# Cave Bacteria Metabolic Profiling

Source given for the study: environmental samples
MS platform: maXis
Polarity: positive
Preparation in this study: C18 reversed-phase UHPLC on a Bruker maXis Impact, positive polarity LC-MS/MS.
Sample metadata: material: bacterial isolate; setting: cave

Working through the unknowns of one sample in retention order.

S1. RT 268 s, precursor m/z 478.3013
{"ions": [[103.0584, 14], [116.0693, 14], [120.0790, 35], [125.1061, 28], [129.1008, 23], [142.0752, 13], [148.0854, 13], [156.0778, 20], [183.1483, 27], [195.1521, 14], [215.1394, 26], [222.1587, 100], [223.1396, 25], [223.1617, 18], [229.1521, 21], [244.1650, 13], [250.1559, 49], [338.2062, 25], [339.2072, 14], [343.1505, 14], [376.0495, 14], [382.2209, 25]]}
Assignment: Ion C24H40N5O5+, likely [M+H]+ of C24H39N5O5; structure open. A better scan would help confirm this.
Fragment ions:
- 125.1061 = C7H13N2+
- 148.0854 = C8H10N3+
- 156.0778 = C6H10N3O2+
- 183.1483 = C10H19N2O+
- 215.1394 = C10H19N2O3+
- 223.1396 = C7H19N4O4+
- 229.1521 = C11H21N2O3+
- 244.1650 = C11H22N3O3+
- 250.1559 = C13H20N3O2+
- 338.2062 = C17H28N3O4+
- 339.2072 = C21H27N2O2+

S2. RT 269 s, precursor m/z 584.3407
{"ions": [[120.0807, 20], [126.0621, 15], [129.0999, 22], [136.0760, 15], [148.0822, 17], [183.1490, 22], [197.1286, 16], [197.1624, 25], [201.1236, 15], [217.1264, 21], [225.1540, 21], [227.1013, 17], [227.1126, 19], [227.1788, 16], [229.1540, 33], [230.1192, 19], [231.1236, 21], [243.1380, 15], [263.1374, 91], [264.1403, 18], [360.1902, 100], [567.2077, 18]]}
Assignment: Ion C31H46N5O6+, likely [M+H]+ of C31H45N5O6; structure open. A better scan would help confirm this.
Fragment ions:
- 120.0807 = C8H10N+
- 136.0760 = C8H10NO+
- 183.1490 = C10H19N2O+
- 197.1286 = C10H17N2O2+
- 201.1236 = C9H17N2O3+
- 225.1540 = C7H21N4O4+
- 227.1126 = C9H15N4O3+
- 227.1788 = C17H23+
- 229.1540 = C11H21N2O3+
- 230.1192 = C14H16NO2+
- 243.1380 = C16H19O2+

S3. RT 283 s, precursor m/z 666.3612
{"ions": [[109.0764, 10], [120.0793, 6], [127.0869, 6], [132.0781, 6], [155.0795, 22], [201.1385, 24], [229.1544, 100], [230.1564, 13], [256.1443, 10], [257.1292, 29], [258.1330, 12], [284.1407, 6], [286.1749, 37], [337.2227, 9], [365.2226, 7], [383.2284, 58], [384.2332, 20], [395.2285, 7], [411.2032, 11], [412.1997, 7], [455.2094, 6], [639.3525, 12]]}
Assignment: Ion C34H48N7O7+, likely [M+H]+ of C34H47N7O7; structure open.
Fragment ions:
- 109.0764 = C6H9N2+
- 120.0793 = C8H10N+
- 127.0869 = C6H11N2O+
- 201.1385 = C13H17N2+
- 229.1544 = C11H21N2O3+
- 256.1443 = C15H18N3O+
- 257.1292 = C15H17N2O2+
- 639.3525 = C33H47N6O7+ loss of HCN

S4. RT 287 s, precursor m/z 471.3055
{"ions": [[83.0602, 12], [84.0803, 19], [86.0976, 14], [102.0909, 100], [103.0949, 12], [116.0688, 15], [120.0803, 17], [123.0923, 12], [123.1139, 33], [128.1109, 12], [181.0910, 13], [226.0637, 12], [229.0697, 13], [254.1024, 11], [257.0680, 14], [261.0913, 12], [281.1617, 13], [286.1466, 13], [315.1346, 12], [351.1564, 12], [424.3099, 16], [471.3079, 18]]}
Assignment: By mass alone: 123.0923 C7H11N2+, 86.0976 C5H12N+, 84.0803 C5H10N+. Commonly read as 84.0803 (lysine or pipecolate immonium), though other structures fit. No confident formula. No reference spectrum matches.

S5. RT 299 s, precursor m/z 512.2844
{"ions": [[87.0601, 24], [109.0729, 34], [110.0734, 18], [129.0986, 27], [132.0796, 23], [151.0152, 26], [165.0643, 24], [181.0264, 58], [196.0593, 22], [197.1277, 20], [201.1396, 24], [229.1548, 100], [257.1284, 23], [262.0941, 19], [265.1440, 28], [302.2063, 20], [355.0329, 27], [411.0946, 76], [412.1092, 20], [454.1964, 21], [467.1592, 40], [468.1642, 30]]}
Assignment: Ion C27H38N5O5+, likely [M+H]+ of C27H37N5O5; structure open. A better scan would help confirm this.
Fragment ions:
- 132.0796 = C9H10N+
- 181.0264 = C7H5N2O4+
- 197.1277 = C10H17N2O2+
- 201.1396 = C13H17N2+
- 229.1548 = C11H21N2O3+
- 257.1284 = C15H17N2O2+
- 262.0941 = C11H12N5O3+
- 302.2063 = C14H28N3O4+

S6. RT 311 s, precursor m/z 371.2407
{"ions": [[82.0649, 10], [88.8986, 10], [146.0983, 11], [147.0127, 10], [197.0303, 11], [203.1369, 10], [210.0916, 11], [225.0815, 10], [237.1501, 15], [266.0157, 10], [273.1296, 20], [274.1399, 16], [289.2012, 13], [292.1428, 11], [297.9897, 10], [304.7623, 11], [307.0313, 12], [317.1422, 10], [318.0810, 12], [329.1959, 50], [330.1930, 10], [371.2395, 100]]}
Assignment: Losses from the precursor: C3H6 to 329.1959. No confident formula. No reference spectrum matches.

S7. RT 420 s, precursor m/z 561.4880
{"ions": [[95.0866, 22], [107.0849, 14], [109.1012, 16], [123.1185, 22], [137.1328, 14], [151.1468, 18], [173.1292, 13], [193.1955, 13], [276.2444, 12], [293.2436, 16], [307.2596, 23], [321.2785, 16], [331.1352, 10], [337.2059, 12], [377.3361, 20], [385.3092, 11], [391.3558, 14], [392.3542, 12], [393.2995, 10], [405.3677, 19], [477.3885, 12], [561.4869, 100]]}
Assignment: Composition C36H65O4+; not identified further. A better scan would help confirm this.

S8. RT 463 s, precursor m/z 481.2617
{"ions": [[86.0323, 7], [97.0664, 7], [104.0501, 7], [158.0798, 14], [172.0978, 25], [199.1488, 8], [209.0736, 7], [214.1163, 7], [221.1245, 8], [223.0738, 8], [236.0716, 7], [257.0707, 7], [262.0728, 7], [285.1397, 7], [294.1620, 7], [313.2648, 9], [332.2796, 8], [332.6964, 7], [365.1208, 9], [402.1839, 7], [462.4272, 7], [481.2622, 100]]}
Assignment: By mass alone: 97.0664 C6H9O+. No confident formula. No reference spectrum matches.

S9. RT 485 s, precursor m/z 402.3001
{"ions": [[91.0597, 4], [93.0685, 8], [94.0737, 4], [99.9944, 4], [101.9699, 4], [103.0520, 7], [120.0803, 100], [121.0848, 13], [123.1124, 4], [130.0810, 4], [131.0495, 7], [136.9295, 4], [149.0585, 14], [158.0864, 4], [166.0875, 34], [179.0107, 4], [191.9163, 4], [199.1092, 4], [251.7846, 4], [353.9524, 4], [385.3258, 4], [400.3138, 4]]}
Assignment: Likely the lipid FA 16:1 amide of phenylalanine (C25H39NO3, [M+H]+).
Fragment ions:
- 93.0685 = C7H9+
- 120.0803 = C8H10N+
- 131.0495 = C9H7O+
- 149.0585 = C9H9O2+
- 166.0875 = C9H12NO2+
